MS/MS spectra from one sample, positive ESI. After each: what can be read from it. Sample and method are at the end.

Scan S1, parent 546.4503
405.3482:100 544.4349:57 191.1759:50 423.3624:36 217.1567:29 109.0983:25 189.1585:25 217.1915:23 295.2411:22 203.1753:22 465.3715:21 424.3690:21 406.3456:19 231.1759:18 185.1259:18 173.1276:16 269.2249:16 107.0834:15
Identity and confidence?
Best ion formula, uncertain: C34H60NO4+. Much of the strong signal is not assigned to this ion. Eluted at 8.7 min.

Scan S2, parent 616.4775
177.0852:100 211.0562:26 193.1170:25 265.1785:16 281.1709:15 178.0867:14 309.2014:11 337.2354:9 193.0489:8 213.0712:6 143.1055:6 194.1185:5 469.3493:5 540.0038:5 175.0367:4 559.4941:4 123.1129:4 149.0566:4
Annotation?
Reads as siloxane background ion. This scan alone may not settle the call. (p = 0.93). Eluted at 8.7 min.

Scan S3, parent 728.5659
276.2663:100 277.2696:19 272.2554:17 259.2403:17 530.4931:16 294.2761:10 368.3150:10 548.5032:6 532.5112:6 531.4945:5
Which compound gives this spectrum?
Ion formula C41H78NO9+; adduct and structure open. This scan alone may not settle the call. Eluted at 8.8 min.

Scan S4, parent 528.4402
483.3817:100[C32H51O3+] 484.3894:37[C32H52O3+•] 528.4372:23[precursor] 158.0774:20 423.3580:19 176.0878:18 140.0679:17 135.1145:16 287.2380:16[C20H31O+] 485.3908:15 159.1181:14 191.1787:13[C14H23+] 233.1902:11[C16H25O+] 137.1300:10 163.1152:10 313.2477:9 141.0513:9 175.1113:8[C12H15O+]
Which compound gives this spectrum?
Best ion formula, uncertain: C34H58NO3+. (p = 0.78). Eluted at 8.8 min.

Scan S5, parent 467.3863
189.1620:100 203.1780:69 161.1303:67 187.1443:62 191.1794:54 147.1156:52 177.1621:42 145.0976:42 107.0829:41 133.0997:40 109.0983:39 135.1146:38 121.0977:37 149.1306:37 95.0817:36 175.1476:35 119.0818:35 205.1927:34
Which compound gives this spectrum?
Best ion formula, uncertain: C32H51O2+. This scan alone may not settle the call. Much of the strong signal is not assigned to this ion. Eluted at 9.0 min.

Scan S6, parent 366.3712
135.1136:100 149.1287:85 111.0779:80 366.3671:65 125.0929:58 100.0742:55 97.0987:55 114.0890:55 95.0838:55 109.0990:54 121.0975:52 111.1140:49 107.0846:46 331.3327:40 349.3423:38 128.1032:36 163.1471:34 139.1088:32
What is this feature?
By mass alone: 107.0846 C8H11+. Eluted at 8.9 min.

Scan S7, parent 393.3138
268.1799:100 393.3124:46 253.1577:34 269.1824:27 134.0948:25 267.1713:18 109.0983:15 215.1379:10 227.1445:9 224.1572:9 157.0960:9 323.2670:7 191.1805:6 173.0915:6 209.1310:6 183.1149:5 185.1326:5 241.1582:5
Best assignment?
Best ion formula, uncertain: C28H41O+. This scan alone may not settle the call. Eluted at 9.0 min.

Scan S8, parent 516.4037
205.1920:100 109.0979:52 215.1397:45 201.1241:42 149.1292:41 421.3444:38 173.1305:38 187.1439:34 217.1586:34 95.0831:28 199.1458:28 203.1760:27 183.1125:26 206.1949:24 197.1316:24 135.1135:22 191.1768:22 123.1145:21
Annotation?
Best ion formula, uncertain: C32H54NO4+. This scan alone may not settle the call. Much of the strong signal is not assigned to this ion. Eluted at 8.7 min.

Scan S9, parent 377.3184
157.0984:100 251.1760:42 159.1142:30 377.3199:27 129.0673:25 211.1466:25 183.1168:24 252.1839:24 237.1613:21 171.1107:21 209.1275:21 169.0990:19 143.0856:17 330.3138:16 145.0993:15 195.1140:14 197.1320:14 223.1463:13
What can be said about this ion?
Best ion formula, uncertain: C28H41+. This scan alone may not settle the call. Much of the strong signal is not assigned to this ion. Eluted at 8.9 min.

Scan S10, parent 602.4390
602.4385:100[precursor] 490.3141:31[C26H45NNaO6+] 491.3149:8 378.1875:6[C18H29NNaO6+] 600.4265:3 376.1703:2 488.2977:2[C26H43NNaO6+] 175.0791:2 379.1904:2 302.0975:2 546.3807:2 207.0583:2 360.1765:2[C18H27NNaO5+] 135.0801:2[C9H11O+] 265.1410:1[C13H22NaO4+] 269.0999:1[C11H18NaO6+] 111.1155:1 238.1483:1
Identity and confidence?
Best ion formula, uncertain: C34H61NNaO6+. Likely class: Benzene and substituted derivatives. (p = 0.84). Eluted at 8.9 min.

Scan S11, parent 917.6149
415.1738:100[C23H27O7+] 527.2996:86[C31H43O7+] 471.2363:84[C27H35O7+] 528.3026:29 581.2360:24[C32H37O10+] 472.2410:23 563.2274:23[C32H35O9+] 416.1772:23 675.3544:16[C40H51O9+] 619.2892:15[C36H43O9+] 637.2985:13[C36H45O10+] 731.4158:12[C44H59O9+] 582.2407:8 583.3648:7[C35H51O7+] 564.2311:7 620.2956:7 676.3558:7 732.4202:6
Annotation?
[M+H]+ of C56H84O10; best candidate, uncertain: CC(C)(C)c1cc(CCC(=O)OCC(CO)(COC(=O)CCc2cc(C(C)(C)C)c(O)c(C(C)(C)C)c2)COC(=O)CCc2cc(C(C)(C)C)c(O)c(C(C)(C)C)c2)cc(C(C)(C)C)c1O. This scan alone may not settle the call. (p = 0.60). Eluted at 8.7 min.
Chance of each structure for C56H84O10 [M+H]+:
  CC(C)(C)c1cc(CCC(=O)OCC(CO)(COC(=O)CCc2cc(C(C)(C)C)c(O)c(C(C)(C)C)c2)COC(=O)CCc2cc(C(C)(C)C)c(O)c(C(C)(C)C)c2)cc(C(C)(C)C)c1O, p=60%
  something else, p=40%

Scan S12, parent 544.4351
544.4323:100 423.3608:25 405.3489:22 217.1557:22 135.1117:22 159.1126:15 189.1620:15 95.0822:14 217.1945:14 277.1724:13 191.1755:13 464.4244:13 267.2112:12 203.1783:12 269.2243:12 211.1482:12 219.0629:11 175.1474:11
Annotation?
Best ion formula, uncertain: C34H58NO4+. Eluted at 8.7 min.

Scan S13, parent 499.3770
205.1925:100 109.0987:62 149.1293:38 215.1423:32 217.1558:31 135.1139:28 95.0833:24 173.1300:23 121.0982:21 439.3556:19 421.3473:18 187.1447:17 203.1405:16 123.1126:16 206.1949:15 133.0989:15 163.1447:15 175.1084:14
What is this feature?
Ion formula C32H51O4+; adduct and structure open. This scan alone may not settle the call. Much of the strong signal is not assigned to this ion. Eluted at 8.7 min.

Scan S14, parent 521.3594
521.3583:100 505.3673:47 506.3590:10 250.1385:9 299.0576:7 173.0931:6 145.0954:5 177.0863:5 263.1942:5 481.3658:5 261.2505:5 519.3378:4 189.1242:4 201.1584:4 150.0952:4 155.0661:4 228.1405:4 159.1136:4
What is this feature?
Best ion formula, uncertain: C32H50NaO4+. Eluted at 8.7 min.

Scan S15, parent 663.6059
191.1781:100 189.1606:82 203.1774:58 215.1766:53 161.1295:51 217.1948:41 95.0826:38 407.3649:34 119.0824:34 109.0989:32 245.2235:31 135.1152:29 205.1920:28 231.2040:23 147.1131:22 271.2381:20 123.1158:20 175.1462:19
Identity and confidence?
Unassigned. Eluted at 8.9 min.

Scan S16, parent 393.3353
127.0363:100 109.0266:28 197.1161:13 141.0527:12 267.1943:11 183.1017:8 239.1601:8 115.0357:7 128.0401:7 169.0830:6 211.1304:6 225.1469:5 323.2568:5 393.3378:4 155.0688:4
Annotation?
Best ion formula, uncertain: C25H45O3+. This scan alone may not settle the call. Much of the strong signal is not assigned to this ion. Eluted at 8.8 min.

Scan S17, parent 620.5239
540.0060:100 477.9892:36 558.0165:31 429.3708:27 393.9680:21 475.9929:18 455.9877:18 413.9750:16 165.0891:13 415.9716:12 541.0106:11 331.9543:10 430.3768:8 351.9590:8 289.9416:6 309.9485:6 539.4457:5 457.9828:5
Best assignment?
Best ion formula, uncertain: C38H70NO5+. Much of the strong signal is not assigned to this ion. Eluted at 9.0 min.

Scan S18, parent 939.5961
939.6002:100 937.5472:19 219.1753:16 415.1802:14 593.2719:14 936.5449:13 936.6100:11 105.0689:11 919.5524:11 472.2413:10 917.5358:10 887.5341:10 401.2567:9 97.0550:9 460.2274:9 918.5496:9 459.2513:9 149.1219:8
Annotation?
Best ion formula, uncertain: C56H84NaO10+. This ion alone may not settle the call. Eluted at 8.7 min.

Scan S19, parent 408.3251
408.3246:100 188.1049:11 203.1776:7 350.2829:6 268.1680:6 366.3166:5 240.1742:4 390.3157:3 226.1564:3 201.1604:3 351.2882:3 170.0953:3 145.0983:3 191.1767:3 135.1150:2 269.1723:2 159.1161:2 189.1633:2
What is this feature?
Best ion formula, uncertain: C28H42NO+. This scan alone may not settle the call. Eluted at 8.9 min.

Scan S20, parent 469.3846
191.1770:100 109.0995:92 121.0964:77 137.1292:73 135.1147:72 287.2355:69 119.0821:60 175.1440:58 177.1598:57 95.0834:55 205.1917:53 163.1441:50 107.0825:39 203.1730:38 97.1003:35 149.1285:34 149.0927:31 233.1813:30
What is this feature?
By mass alone: 163.1441 C7H19N2O2+, 149.1285 C6H17N2O2+, 121.0964 C4H13N2O2+, 97.1003 C7H13+. Eluted at 8.6 min.

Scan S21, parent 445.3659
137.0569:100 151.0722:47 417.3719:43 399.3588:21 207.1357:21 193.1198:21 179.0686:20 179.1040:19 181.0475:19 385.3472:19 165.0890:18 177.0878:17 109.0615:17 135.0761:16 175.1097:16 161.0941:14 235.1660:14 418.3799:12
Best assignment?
Best ion formula, uncertain: C29H49O3+. This scan alone may not settle the call. Much of the strong signal is not assigned to this ion. Eluted at 8.7 min.

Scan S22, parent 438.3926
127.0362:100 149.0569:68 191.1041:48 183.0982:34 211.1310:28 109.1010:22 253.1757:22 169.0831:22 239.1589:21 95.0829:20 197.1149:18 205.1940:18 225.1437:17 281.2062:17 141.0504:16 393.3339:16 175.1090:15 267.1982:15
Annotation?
Best ion formula, uncertain: C27H52NO3+. This scan alone may not settle the call. Much of the strong signal is not assigned to this ion. Eluted at 8.8 min.

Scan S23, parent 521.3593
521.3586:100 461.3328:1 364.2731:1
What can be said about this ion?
Ion formula C32H50NaO4+; adduct and structure open. This scan alone may not settle the call. Eluted at 8.7 min.

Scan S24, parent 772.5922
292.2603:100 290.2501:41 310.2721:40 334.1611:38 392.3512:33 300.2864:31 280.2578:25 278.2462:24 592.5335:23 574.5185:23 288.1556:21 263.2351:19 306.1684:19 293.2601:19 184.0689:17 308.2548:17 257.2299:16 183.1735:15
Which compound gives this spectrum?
Best ion formula, uncertain: C43H82NO10+. Eluted at 8.7 min.

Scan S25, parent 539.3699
539.3694:100[precursor] 521.3576:58[C32H50NaO4+] 522.3591:24 282.2768:8 523.3699:7 537.3309:4 111.0775:4[C5H12NaO+] 162.0657:4 281.2964:3 299.3074:3 127.0374:3[C4H8NaO3+] 495.3567:3 138.0945:2 284.3012:2 275.2755:2
Best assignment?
Best ion formula, uncertain: C32H52NaO5+. This scan alone may not settle the call. (p = 0.79). Eluted at 8.7 min.

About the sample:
Organism or sample type: Atta texana
Acquired on: maXis
Sample: extract: dichloromethane-methanol (2:1); method: C18 reversed phase LC, maXis Q-TOF, ESI positive; setting: fungus garden layer D; material: fungus garden
Title: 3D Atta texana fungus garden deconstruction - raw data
Keywords: Atta texana, Fungus-growing Atta texana
